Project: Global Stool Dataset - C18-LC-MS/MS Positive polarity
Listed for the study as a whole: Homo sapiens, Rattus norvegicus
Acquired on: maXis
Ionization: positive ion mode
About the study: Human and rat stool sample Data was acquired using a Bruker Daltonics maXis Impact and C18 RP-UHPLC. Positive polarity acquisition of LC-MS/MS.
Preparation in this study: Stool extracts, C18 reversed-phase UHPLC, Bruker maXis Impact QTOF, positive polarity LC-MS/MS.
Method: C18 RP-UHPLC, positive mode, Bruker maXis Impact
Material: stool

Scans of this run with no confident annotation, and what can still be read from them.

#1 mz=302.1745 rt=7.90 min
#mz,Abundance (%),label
121.0877,9,
123.0423,10,
133.0971,9,
135.0445,100,C8H7O2+
135.1205,8,
136.0462,17,
137.0452,9,
145.0644,11,C10H9O+
147.1179,11,
155.0871,8,
157.0641,13,C11H9O+
158.1054,8,
180.1048,14,
180.1387,16,C11H18NO+
187.0724,17,
205.1284,9,
213.0828,13,
225.1288,8,
231.0956,12,
233.1593,9,
274.1740,9,
302.1745,8,C18H24NO3+ precursor
Call: C18H24NO3+; most likely C18H23NO3 as [M+H]+. No structure assigned.
Chance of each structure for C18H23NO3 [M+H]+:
O=C(C=CCCCCc1ccc2c(c1)OCO2)N1CCCC1: 0.13
7-(1,3-benzodioxol-5-yl)-N-isobutyl-2,6-heptadienamide, CC(C)CNC(=O)C=CCCC=Cc1ccc2c(c1)OCO2: 0.09
Piperamide-C7:1, O=C(CCCCC=Cc1ccc2c(c1)OCO2)N1CCCC1: 0.06
other: 0.72

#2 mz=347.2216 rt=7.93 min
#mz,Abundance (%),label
135.0808,15,C9H11O+
137.0961,31,C9H13O+
138.1018,14,
149.0955,37,C10H13O+
161.0915,16,
162.0652,16,
165.0903,100,C10H13O2+
171.1113,16,
173.0941,18,
177.0909,32,C11H13O2+
187.1122,18,C13H15O+
189.1260,25,C13H17O+
191.1089,18,
202.0955,19,
203.1063,55,C13H15O2+
203.1404,15,
204.1121,25,
205.1183,15,
207.0603,15,
213.1268,17,C15H17O+
217.1220,22,C14H17O2+
329.2096,16,C21H29O3+
Call: C21H31O4+; most likely C21H30O4 as [M+H]+. No structure assigned.
Chance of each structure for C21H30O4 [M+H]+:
7'-carboxy-alpha-tocotrienol, CC(=CCCC1(C)CCc2c(C)c(O)c(C)c(C)c2O1)CCC(=O)O: 0.30
CCOC(=O)C(C)=CCCC1(C)CCc2c(C)c(O)c(C)c(C)c2O1: 0.11
CC(=O)Oc1c(C)c(C)c2c(c1C)CCC(C)(CCCC1(C)CO1)O2: 0.07
other: 0.52

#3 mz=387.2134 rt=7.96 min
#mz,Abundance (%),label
119.0856,17,C9H11+
131.0848,15,C10H11+
145.1008,59,C11H13+
147.1160,100,C11H15+
157.1012,26,C12H13+
159.1156,27,C12H15+
161.1311,37,C12H17+
171.1167,17,C13H15+
185.1308,17,
187.1468,18,
197.1321,17,C15H17+
199.1468,38,
211.1471,21,C16H19+
213.1626,41,C16H21+
243.1356,15,
307.2405,33,
309.2560,19,
325.2513,90,
326.2552,22,
335.2358,26,
353.2486,42,
371.2551,29,
Call: Best ion formula, uncertain: C21H32NaO5+.
Chance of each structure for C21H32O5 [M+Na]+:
Tetrahydrocortisone, CC12CCC(O)CC1CCC1C2C(=O)CC2(C)C1CCC2(O)C(=O)CO: 0.28
3a,11b,21-Trihydroxy-20-oxo-5b-pregnan-18-al, CC12CCC(O)CC1CCC1C2C(O)CC2(C=O)C(C(=O)CO)CCC12: 0.22
Tetrahydroaldosterone, CC12CCC(O)CC1CCC1C2C2CC3(C(O)O2)C(C(=O)CO)CCC13: 0.07
other: 0.43

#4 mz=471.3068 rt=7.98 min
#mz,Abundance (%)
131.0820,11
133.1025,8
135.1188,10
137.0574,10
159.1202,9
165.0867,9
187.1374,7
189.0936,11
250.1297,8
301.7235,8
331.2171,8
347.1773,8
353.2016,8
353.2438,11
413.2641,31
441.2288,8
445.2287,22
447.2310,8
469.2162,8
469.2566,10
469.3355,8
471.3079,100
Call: Best ion formula, uncertain: C27H44NaO5+.

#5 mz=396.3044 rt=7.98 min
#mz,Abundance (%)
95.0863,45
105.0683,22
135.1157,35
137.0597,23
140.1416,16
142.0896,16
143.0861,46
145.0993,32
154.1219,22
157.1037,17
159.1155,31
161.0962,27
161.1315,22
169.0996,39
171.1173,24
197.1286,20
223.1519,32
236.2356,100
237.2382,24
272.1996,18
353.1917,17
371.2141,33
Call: Small ions: 171.1173 C13H15+, 143.0861 C11H11+, 95.0863 C7H11+.

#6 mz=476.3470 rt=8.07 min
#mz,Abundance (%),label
110.0711,22,C5H8N3+
131.0872,10,
135.0787,8,
135.1204,8,
139.0484,29,
145.0995,9,
147.0800,9,C10H11O+
151.0747,8,C9H11O2+
156.0764,17,C6H10N3O2+
165.0906,33,C10H13O2+
169.0974,9,C8H13N2O2+
183.1174,8,C14H15+
189.1292,11,
231.1757,8,
261.1848,8,C17H25O2+
412.3252,8,
415.3347,11,
430.3404,84,C26H44N3O2+
431.3403,20,
473.3083,11,
474.3093,8,
476.3464,100,C27H46N3O4+ precursor
Call: Best ion formula, uncertain: C27H46N3O4+.

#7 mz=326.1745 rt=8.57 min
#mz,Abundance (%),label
98.0587,17,C5H8NO+
103.0569,40,
124.0755,12,C7H10NO+
131.0487,85,C9H7O+
131.9856,11,
132.0532,15,
136.0748,18,C8H10NO+
137.0834,23,C8H11NO+•
137.1352,19,
147.1161,11,C11H15+
148.1087,13,
150.0897,16,C9H12NO+
158.1029,12,
161.0589,59,C10H9O2+
161.1315,14,C12H17+
165.1144,100,C10H15NO+•
171.0052,14,
192.1150,14,C12H16O2+•
200.0051,12,
204.0963,12,
211.1187,14,C11H17NO3+•
326.1770,18,C20H24NO3+ precursor
Call: C20H24NO3+; most likely C20H23NO3 as [M+H]+. No structure assigned.

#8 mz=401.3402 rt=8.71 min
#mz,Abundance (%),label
119.0855,35,C9H11+
121.0983,14,
133.1022,13,
143.0868,13,
145.1013,25,C11H13+
147.1153,17,C11H15+
157.1025,17,
159.1170,30,C12H15+
160.1205,14,
171.1172,24,C13H15+
173.1288,18,
213.1646,23,C16H21+
227.1788,23,C17H23+
228.1817,14,
229.1913,16,
241.1956,13,C18H25+
254.2001,16,
255.2088,18,C19H27+
275.2333,26,
383.3305,100,C27H43O+
384.3340,28,
401.3398,13,C27H45O2+ precursor
Call: [M+H-2H2O]+ of C27H48O4; probably 5beta-cholestane-3alpha,7alpha,12alpha,26-tetrol, CC(CO)CCCC(C)C1CCC2C3C(O)CC4CC(O)CCC4(C)C3CC(O)C12C or a near isomer. Likely class: Steroids and steroid derivatives.
Chance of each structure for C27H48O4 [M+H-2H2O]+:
5beta-cholestane-3alpha,7alpha,12alpha,26-tetrol, CC(CO)CCCC(C)C1CCC2C3C(O)CC4CC(O)CCC4(C)C3CC(O)C12C: 0.10
other: 0.90

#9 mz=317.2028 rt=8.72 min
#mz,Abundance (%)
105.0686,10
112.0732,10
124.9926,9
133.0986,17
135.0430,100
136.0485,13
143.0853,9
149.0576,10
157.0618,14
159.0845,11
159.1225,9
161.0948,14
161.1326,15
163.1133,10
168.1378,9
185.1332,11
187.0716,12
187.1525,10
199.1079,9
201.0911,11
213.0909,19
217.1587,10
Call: Small ions: 161.1326 C12H17+, 159.1225 C6H15N4O+, 143.0853 C11H11+.

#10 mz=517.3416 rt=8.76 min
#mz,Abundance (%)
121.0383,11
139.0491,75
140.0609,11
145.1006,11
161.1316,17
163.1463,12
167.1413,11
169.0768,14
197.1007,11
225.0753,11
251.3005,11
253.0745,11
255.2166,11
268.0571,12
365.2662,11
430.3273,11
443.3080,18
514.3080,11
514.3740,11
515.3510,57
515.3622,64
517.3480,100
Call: Small ions: 145.1006 C11H13+.

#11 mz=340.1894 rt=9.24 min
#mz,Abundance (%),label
93.0677,9,
95.0836,13,
103.0536,30,C8H7+
107.0510,9,
111.0801,9,C7H11O+
112.0758,53,C6H10NO+
131.0476,100,C9H7O+
132.0529,13,
135.1164,11,C10H15+
138.0896,34,
145.0604,9,
161.0580,41,
162.0632,9,
164.1082,39,
165.1103,14,
178.1669,10,
179.1292,34,C11H17NO+•
180.1359,10,
187.0794,8,
189.1400,10,
192.0956,10,
340.1931,20,C21H26NO3+ precursor
Call: Best ion formula, uncertain: C21H26NO3+. A better scan would help confirm this.

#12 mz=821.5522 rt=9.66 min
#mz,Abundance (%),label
55.9865,6,
142.9317,7,
317.2088,8,
343.2291,6,
351.1792,8,
353.1741,11,
355.2617,22,
356.2665,20,C22H37NaO2+•
413.2564,15,
413.3132,7,
441.2847,6,
465.2457,11,
470.4091,7,
478.3273,9,
495.5249,8,
517.1450,6,
521.3393,7,
639.4376,7,C34H64NaO9+
643.3743,6,
649.2943,7,
818.4918,7,
821.5494,100,C48H78NaO9+ precursor
Call: Tentatively CC(CCC(=O)OC1CCC2(C)C(C1)CC(O)C1C2CC(O)C2(C)C(C(C)CCC(=O)O)CCC12)C1CCC2C3C(O)CC4CC(O)CCC4(C)C3CC(O)C12C or a related isomer (C48H78O9, [M+Na]+). Another ion of the same compound would help confirm this.

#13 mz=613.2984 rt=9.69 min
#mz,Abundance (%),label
140.0680,7,C5H11NNaO2+
148.0728,11,C7H11NNaO+
180.0997,8,C8H15NNaO2+
189.0689,6,C15H9+
202.0829,100,
203.0845,11,
279.1465,7,
281.1546,6,C19H21O2+
301.1518,7,
311.1355,12,
313.1516,68,
314.1544,16,
315.1663,34,
316.1779,10,
317.2073,34,
318.2091,7,
325.1517,34,
326.1555,6,
327.1655,6,
488.2179,7,
573.2769,5,
613.2994,18,C33H42N4NaO6+ precursor
Call: Best ion formula, uncertain: C33H42N4NaO6+. A better scan would help confirm this.

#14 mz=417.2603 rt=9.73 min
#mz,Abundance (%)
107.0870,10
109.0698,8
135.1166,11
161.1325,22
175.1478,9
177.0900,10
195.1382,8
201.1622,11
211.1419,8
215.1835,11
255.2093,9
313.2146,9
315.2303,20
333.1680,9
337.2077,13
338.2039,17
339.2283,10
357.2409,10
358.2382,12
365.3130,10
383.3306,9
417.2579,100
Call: Best ion formula, uncertain: C23H38NaO5+. This spectrum alone may not be enough to confirm it.

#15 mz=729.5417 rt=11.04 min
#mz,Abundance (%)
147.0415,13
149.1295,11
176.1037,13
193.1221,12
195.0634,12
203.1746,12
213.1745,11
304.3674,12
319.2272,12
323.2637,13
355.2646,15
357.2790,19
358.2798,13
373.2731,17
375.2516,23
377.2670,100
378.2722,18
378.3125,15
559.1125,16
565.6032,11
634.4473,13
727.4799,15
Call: Best ion formula, uncertain: C48H73O5+. Another ion of the same compound would help confirm this. Some main peaks are unassigned, so the spectrum may be mixed.

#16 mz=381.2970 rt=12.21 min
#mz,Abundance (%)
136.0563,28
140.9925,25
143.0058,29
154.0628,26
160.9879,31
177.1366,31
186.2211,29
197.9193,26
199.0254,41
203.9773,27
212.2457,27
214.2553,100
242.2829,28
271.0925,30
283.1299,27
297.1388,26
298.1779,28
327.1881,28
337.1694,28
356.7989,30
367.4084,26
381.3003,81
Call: Unknown.

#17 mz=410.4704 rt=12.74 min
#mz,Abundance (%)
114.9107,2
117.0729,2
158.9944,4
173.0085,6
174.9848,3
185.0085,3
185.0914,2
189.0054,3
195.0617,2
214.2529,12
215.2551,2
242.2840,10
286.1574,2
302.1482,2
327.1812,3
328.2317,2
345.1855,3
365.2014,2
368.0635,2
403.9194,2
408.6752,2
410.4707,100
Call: Best ion formula, uncertain: C28H60N+.

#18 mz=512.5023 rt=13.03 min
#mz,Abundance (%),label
67.9476,6,
125.0993,6,
165.0536,6,
199.1629,7,
209.1193,6,
216.1625,6,
228.2330,13,C14H30NO+
236.9140,7,
246.2417,9,C14H32NO2+
256.2628,100,C16H34NO+
256.2989,7,C17H38N+
257.2656,49,
259.2881,7,
274.2774,25,
282.8654,7,
283.2631,99,C18H35O2+
284.2654,31,
292.8441,6,
302.3076,7,
311.2981,7,
352.9384,6,
512.5051,70,C32H66NO3+ precursor
Call: Best ion formula, uncertain: C32H66NO3+. A better scan would help confirm this.

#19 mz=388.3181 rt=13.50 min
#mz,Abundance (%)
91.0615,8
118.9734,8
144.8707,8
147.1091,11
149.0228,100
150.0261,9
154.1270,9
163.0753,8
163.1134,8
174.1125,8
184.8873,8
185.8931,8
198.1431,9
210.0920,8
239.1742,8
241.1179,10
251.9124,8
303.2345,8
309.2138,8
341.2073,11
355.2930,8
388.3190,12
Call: Best ion formula, uncertain: C25H42NO2+. A better scan would help confirm this. Some main peaks are unassigned, so the spectrum may be mixed.

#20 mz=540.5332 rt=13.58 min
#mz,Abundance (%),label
143.0320,11,
203.0642,10,
214.1216,10,
256.2636,79,C16H34NO+
256.3005,12,C17H38N+
257.2700,32,
260.0600,10,
274.2777,15,
283.2624,43,C18H35O2+
284.2924,36,C18H38NO+
289.1583,10,
295.2095,11,
311.2920,100,C20H39O2+
312.3018,23,
328.2397,11,
343.0383,10,
355.2574,11,
367.1124,12,
397.0740,10,
410.3854,11,
538.5910,11,
540.5326,88,C34H70NO3+ precursor
Call: Best ion formula, uncertain: C34H70NO3+.

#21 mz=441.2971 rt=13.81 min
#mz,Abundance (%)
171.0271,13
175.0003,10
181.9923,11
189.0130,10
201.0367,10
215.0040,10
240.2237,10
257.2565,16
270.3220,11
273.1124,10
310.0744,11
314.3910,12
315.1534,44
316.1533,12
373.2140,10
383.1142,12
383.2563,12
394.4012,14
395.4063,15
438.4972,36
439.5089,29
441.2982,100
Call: Best ion formula, uncertain: C26H42NaO4+. Some main peaks are unassigned, so the spectrum may be mixed.

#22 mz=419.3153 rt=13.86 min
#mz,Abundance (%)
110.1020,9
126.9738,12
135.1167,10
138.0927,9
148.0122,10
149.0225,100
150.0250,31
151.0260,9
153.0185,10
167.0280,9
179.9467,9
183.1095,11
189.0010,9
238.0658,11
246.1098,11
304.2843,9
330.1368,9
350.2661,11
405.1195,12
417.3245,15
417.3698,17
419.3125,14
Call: Best ion formula, uncertain: C26H43O4+.

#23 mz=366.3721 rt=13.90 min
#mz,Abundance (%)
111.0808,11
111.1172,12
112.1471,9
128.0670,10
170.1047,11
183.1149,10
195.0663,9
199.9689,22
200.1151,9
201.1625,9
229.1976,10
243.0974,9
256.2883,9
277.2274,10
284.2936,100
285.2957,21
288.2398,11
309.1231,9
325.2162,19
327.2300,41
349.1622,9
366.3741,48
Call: Best ion formula, uncertain: C24H48NO+.

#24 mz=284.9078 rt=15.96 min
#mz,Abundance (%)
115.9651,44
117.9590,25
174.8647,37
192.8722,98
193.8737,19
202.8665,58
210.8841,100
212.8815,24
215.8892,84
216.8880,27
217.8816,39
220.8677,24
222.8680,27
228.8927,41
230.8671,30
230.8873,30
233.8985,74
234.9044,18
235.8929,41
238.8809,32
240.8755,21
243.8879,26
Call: Reads as inorganic or metal-containing ion.
